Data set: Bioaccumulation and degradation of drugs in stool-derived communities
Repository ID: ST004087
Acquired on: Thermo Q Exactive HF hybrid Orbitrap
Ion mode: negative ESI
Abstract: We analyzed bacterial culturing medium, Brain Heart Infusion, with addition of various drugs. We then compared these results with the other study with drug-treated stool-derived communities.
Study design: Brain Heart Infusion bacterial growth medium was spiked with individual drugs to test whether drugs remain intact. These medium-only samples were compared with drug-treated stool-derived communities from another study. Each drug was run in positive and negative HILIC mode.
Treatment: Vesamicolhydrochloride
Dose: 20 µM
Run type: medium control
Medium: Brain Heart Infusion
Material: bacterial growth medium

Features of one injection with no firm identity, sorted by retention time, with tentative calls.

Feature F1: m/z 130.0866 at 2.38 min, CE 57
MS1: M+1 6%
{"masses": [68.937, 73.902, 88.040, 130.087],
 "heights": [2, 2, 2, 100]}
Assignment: Tentative composition C6H12NO2-.

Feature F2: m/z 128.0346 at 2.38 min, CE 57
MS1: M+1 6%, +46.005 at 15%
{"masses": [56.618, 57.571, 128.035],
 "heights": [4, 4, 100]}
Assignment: Tentative composition C5H6NO3-. This scan alone may not settle the call.

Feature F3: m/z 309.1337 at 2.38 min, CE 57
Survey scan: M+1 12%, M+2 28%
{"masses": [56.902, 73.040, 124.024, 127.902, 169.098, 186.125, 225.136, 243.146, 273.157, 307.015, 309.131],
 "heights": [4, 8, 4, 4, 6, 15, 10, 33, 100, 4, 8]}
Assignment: C11H22ClN4O4-; most likely C11H22N4O4 as [M+Cl]-. No structure assigned. (p = 0.71).
Annotated peaks: 73.040 C2H5N2O- | 169.098 C8H13N2O2- | 243.146 C10H19N4O3- loss of CH3ClO | 273.157 C11H21N4O4- loss of HCl | 309.131 C11H22ClN4O4- (precursor)
Chance of each structure for C11H22N4O4 [M+Cl]-: CC(C)CC(NC(=O)C(N)CO)C(=O)NCC(N)=O (15%) | CCC(C)C(NC(=O)C(N)CO)C(=O)NCC(N)=O (in silico) (6%) | something else (79%)

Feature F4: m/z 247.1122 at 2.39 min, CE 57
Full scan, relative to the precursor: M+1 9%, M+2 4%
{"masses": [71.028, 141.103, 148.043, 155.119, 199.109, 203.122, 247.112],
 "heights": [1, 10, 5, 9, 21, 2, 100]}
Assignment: [M-H]- of C10H20N2O3S; probably CSCCC(NC(=O)C(N)C(C)C)C(=O)O or a near isomer. (p = 0.84).
Annotated peaks: 141.103 C7H13N2O- | 148.043 C5H10NO2S- loss of C5H9NO | 155.119 C8H15N2O- loss of C2H4O2S | 199.109 C9H15N2O3- loss of CH4S | 203.122 C9H19N2OS- loss of CO2 | 247.112 C10H19N2O3S- (precursor)
Chance of each structure for C10H20N2O3S [M-H]-: CSCCC(NC(=O)C(N)C(C)C)C(=O)O (84%) | something else (16%)

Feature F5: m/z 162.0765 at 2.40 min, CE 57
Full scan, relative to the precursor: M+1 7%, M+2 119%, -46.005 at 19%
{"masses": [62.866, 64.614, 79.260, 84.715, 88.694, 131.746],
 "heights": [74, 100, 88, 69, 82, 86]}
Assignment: Tentative composition C6H12NO4-. Another ion of the same compound would help confirm this. Some main peaks are unassigned, so the spectrum may be mixed.

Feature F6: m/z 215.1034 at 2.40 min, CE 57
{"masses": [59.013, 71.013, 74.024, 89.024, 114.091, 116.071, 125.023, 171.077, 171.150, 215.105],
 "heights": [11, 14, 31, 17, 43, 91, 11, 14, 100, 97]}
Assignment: C9H15N2O4-; most likely C9H16N2O4 as [M-H]-. No structure assigned. (p = 0.91) The spectrum may be mixed.
Annotated peaks: 59.013 C2H3O2- | 71.013 C3H3O2- | 74.024 C2H4NO2- | 89.024 C3H5O3- | 114.091 C6H12NO- | 116.071 C5H10NO2- loss of C4H5NO2 | 125.023 C6H5O3- loss of C3H10N2O | 171.077 C7H11N2O3- loss of C2H4O

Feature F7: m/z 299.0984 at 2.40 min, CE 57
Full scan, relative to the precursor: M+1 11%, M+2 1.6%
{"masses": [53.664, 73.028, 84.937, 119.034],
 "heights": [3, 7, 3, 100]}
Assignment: Tentative composition C10H19O10-. (p = 0.54).
Annotated peaks: 73.028 C3H5O2- | 119.034 C4H7O4-
Chance of each structure for C9H18O8 [M+HCOO]-: OCC(O)COC1OC(CO)C(O)C(O)C1O (30%) | something else (70%)

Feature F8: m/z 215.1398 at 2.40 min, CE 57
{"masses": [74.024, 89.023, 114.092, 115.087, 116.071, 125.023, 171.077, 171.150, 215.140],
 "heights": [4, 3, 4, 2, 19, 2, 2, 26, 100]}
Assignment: Tentatively Valylvaline, CC(C)C(N)C(=O)NC(C(=O)O)C(C)C or a related isomer (C10H20N2O3, [M-H]-). Likely class: Carboxylic acids and derivatives. (p = 0.54) The spectrum may be mixed.
Annotated peaks: 74.024 C2H4NO2- | 89.023 C3H5O3- | 114.092 C6H12NO- | 115.087 C5H11N2O- | 116.071 C5H10NO2- loss of C5H9NO | 171.077 C7H11N2O3- loss of C3H8 | 171.150 C9H19N2O- loss of CO2 | 215.140 C10H19N2O3- (precursor)
Chance of each structure for C10H20N2O3 [M-H]-: Valylvaline, CC(C)C(N)C(=O)NC(C(=O)O)C(C)C (54%) | 2-(5-aminopentanoylamino)-3-methylbutanoic acid, CC(C)C(NC(=O)CCCCN)C(=O)O (8%) | 3-methyl-2-[[2-(propan-2-ylamino)acetyl]amino]butanoic acid, CC(C)NCC(=O)NC(C(=O)O)C(C)C (3%) | something else (35%)

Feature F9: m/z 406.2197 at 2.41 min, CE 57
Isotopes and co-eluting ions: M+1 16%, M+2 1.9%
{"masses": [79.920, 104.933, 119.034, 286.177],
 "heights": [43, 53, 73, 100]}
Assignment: Tentative composition C15H37NO9P-. This scan alone may not settle the call. (p = 0.79).
Annotated peaks: 119.034 C4H7O4- | 286.177 C11H29NO5P-

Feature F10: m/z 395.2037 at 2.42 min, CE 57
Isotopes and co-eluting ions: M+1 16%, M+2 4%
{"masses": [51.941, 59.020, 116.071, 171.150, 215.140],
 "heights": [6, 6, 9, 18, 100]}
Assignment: Mass differences fit C6H12O6 to 215.140. Candidate ion formulas, none certain: C16H31N2O9- 0.12.

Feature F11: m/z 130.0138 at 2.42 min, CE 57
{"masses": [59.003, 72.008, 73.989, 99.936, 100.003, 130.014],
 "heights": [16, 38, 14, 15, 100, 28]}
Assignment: C4H4NO4-; most likely C4H5NO4 as [M-H]-. No structure assigned. (p = 0.74) The spectrum may be mixed.
Annotated peaks: 72.008 C2H2NO2- loss of C2H2O2 | 73.989 CNO3- loss of C3H4O | 100.003 C3H2NO3- loss of CH2O | 130.014 C4H4NO4- (precursor)
Chance of each structure for C4H5NO4 [M-H]-: 1,5,2-dioxazepane-4,6-dione, O=C1CNOCC(=O)O1 (8%) | 4-hydroxymorpholine-2,5-dione, O=C1CN(O)C(=O)CO1 (3%) | something else (89%)

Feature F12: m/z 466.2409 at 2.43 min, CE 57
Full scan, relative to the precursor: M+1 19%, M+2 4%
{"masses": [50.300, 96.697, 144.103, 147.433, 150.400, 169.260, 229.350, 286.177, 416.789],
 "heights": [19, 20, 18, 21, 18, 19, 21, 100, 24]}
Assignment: Tentative composition C17H41NO11P-. Another ion of the same compound would help confirm this. Some main peaks are unassigned, so the spectrum may be mixed.

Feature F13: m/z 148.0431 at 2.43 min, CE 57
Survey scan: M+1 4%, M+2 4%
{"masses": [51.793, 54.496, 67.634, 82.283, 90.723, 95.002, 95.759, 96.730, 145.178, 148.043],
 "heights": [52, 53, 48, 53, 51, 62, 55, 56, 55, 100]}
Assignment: Tentative composition C5H10NO2S-. This scan alone may not settle the call. Some main peaks are unassigned, so the spectrum may be mixed.

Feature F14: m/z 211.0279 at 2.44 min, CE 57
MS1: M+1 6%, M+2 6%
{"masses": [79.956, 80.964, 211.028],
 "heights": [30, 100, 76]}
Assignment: C6H11O6S-; most likely C6H12O6S as [M-H]-. No structure assigned. (p = 0.81).
Annotated peaks: 80.964 HO3S- | 211.028 C6H11O6S- (precursor)

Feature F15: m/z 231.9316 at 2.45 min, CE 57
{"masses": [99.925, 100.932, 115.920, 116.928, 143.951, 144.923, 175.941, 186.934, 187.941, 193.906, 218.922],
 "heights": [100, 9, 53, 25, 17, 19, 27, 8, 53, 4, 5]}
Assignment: Reads as inorganic or metal-containing ion. (p = 0.80)

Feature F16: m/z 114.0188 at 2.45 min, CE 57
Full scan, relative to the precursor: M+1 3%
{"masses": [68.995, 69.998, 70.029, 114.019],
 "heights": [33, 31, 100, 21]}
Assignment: C4H4NO3-; most likely C4H5NO3 as [M-H]-. No structure assigned. (p = 0.81).
Annotated peaks: 70.029 C3H4NO- loss of CO2 | 114.019 C4H4NO3- (precursor)
Chance of each structure for C4H5NO3 [M-H]-: Maleamic acid, NC(=O)C=CC(=O)O (37%) | 4-hydroxyiminobut-2-enoic acid, O=C(O)C=CC=NO (5%) | 4-oxoazetidine-2-carboxylic acid, O=C1CC(C(=O)O)N1 (5%) | something else (53%)

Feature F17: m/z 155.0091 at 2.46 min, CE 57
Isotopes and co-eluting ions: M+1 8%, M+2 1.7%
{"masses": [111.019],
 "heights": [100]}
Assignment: [M-H]- of C5H4N2O4, probably Orotic acid, O=C(O)c1cc(O)nc(O)n1. (p = 0.73).
Annotated peaks: 111.019 C4H3N2O2- loss of CO2
Chance of each structure for C5H4N2O4 [M-H]-: Orotic acid, O=C(O)c1cc(O)nc(O)n1 (73%) | something else (27%)

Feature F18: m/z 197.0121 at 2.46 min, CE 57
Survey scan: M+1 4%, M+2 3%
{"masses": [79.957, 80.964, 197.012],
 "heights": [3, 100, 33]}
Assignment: C5H9O6S-; most likely C5H10O6S as [M-H]-. No structure assigned. (p = 0.77).
Annotated peaks: 80.964 HO3S- | 197.012 C5H9O6S- (precursor)

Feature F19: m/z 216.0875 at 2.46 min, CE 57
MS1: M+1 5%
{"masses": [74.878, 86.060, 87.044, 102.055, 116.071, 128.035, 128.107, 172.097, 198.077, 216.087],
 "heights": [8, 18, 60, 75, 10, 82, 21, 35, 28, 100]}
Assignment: [M-H]- of C9H15NO5, probably 2-(butanoylamino)pentanedioic acid, CCCC(=O)NC(CCC(=O)O)C(=O)O. Likely class: Carboxylic acids and derivatives. (p = 0.72).
Annotated peaks: 86.060 C4H8NO- from *NC(=O)CCC | 87.044 C4H7O2- | 102.055 C4H8NO2- | 116.071 C5H10NO2- | 128.035 C5H6NO3- loss of C4H8O2 | 128.107 C7H14NO- loss of C2O4 | 172.097 C8H14NO3- loss of CO2 | 198.077 C9H12NO4- loss of H2O | 216.087 C9H14NO5- (precursor)
Chance of each structure for C9H15NO5 [M-H]-: 2-(butanoylamino)pentanedioic acid, CCCC(=O)NC(CCC(=O)O)C(=O)O (72%) | 2-(2-methylpropanoylamino)pentanedioic acid, CC(C)C(=O)NC(CCC(=O)O)C(=O)O (in silico) (5%) | something else (23%)

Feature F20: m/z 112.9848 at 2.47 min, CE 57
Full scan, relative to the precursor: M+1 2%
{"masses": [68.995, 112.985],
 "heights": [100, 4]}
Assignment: [M-H]- of C2HF3O2, probably Trifluoroacetic acid, O=C(O)C(F)(F)F. Likely class: Carboxylic acids and derivatives. This scan alone may not settle the call. (p = 0.77).
Annotated peaks: 68.995 CF3- loss of CO2 | 112.985 C2F3O2- (precursor)
Chance of each structure for C2HF3O2 [M-H]-: Trifluoroacetic acid, O=C(O)C(F)(F)F (77%) | something else (23%)

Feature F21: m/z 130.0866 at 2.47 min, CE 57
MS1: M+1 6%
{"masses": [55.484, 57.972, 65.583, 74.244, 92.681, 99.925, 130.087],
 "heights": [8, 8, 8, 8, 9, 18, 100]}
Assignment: Tentative composition C6H12NO2-. This scan alone may not settle the call.

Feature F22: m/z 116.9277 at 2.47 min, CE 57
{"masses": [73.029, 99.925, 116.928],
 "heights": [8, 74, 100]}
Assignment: Reads as inorganic or metal-containing ion. (p = 0.65)

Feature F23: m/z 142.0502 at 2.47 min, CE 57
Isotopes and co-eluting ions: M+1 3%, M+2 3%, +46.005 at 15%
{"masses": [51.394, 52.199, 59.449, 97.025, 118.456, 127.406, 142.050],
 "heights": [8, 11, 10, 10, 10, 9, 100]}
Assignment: Tentative composition C6H8NO3-. Another ion of the same compound would help confirm this.

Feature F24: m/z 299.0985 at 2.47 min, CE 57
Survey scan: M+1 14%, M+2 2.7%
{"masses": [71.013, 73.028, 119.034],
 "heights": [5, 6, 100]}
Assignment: Tentative composition C10H19O10-. Another ion of the same compound would help confirm this. (p = 0.85).
Annotated peaks: 71.013 C3H3O2- | 73.028 C3H5O2- | 119.034 C4H7O4-

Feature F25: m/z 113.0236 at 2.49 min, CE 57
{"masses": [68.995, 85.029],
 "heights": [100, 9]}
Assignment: C5H5O3-; most likely C5H6O3 as [M-H]-. No structure assigned. Some main peaks are unassigned, so the spectrum may be mixed. The spectrum may be mixed.

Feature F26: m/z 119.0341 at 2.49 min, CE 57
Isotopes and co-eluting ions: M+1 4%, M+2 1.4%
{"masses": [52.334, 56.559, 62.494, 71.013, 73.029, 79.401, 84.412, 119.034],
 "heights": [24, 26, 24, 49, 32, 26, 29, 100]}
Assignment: The ion is C4H7O4-.

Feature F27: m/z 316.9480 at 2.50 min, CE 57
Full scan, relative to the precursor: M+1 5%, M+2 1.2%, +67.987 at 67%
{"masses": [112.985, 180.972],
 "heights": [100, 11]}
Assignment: Reads as salt cluster ion (C5HO6F6Na2-). (p = 0.95)

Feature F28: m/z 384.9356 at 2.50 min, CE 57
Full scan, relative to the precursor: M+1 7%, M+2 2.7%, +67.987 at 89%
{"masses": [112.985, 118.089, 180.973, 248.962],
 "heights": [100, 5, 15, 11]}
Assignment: Reads as salt cluster ion (C6O6F9Na2-). (p = 0.96)

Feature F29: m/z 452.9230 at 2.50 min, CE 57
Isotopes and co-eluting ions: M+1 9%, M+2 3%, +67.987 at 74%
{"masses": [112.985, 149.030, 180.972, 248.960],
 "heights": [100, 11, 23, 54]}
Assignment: Reads as inorganic or metal-containing ion. (p = 0.80)
